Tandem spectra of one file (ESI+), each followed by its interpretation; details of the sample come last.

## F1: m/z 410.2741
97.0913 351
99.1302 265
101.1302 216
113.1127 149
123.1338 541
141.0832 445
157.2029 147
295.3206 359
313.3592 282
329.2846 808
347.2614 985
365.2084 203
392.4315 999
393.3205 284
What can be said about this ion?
Ion formula probably C19H40NO8+. This scan alone may not settle the call. Some main peaks are unassigned, so the spectrum may be mixed. Eluted at 4.1 min.

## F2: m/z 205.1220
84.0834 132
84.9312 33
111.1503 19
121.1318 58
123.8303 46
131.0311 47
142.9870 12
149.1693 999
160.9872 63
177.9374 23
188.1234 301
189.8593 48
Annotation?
Ion formula probably C13H17O2+. This scan alone may not settle the call. Some main peaks are unassigned, so the spectrum may be mixed. Eluted at 4.1 min.

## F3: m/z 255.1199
109.1010 110 C8H13+
123.0414 35
135.0802 31
137.0958 75 C9H13O+
139.0751 104 C8H11O2+
140.1431 34
149.1322 84 C11H17+
151.1478 119
167.1427 65 C11H19O+ (C2O4 lost)
181.0832 89
191.1427 68
193.1584 60
195.1376 999
255.1198 37 C13H19O5+ (precursor)
What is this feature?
Ion formula probably C13H19O5+. This spectrum alone may not be enough to confirm it. Eluted at 4.1 min.

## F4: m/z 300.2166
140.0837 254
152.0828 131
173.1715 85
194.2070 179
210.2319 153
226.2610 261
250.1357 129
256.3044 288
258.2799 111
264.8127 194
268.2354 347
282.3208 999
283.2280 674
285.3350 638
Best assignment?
Ion formula probably C16H30NO4+. This scan alone may not settle the call. Some main peaks are unassigned, so the spectrum may be mixed. Eluted at 4.2 min.

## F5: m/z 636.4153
99.0801 173 C6H11O+
103.0384 25
117.0545 130 C5H9O3+
131.0699 39
133.0856 999 C6H13O3+
143.1061 107 C8H15O2+
151.0963 27
175.0956 37
177.1118 178 C8H17O4+
187.1324 106 C10H19O3+
195.1218 29
221.1355 22
231.1600 21
239.1469 21
What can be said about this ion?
Ion formula probably C28H62NO14+. Eluted at 4.0 min.
Chance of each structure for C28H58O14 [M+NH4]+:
- OCCOCCOCCOCCOCCOCCOCCCCOCCOCCOCCOCCOCCOCCO (in silico) 0.08
- OCCOCCOCCOCCOCCOCCCCOCCOCCOCCOCCOCCOCCOCCO (in silico) 0.03
- something else 0.89

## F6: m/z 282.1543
133.0492 451 C5H9O4+
133.0856 275 C6H13O3+
140.1430 11
177.0753 312 C7H13O5+
177.1116 263 C8H17O4+
221.1019 36
221.1505 20
222.1539 23
265.1276 999 C11H21O7+ (NH3 lost)
267.1691 12
282.1530 98 C11H24NO7+ (precursor)
Which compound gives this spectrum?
Tentatively 1,3,6,9,12,15-hexaoxacycloheptadecan-2-one, O=C1OCCOCCOCCOCCOCCO1 (C11H20O7, [M+NH4]+). Class: Organic carbonic acids and derivatives. Eluted at 4.1 min.
Chance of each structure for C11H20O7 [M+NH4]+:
- 1,3,6,9,12,15-hexaoxacycloheptadecan-2-one, O=C1OCCOCCOCCOCCOCCO1 0.69
- 1,3,6,9,12,15-hexaoxacycloheptadecan-4-one, O=C1COCCOCCOCCOCCOCO1 0.03
- something else 0.28

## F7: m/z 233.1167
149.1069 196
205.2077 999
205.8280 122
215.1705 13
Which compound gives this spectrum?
Composition C14H17O3+; not identified further. This scan alone may not settle the call. Some main peaks are unassigned, so the spectrum may be mixed. Eluted at 4.1 min.

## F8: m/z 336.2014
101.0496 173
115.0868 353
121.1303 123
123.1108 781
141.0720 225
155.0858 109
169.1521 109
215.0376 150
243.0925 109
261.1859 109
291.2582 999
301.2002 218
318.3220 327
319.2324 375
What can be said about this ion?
By mass alone: 115.0868 C5H11N2O+. No formula scored well. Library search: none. Eluted at 4.2 min.

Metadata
Source: Homo sapiens
Acquired on: LTQ Orbitrap Velos
Study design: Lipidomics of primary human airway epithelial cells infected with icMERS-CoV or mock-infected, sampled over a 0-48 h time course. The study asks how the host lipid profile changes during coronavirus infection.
This injection: method: lipidomics LC-MS/MS positive mode, HSS T3 column, LTQ Orbitrap Velos; treatment: icMERS-CoV infection; material: primary human airway epithelial cells; time: 12 h
Title: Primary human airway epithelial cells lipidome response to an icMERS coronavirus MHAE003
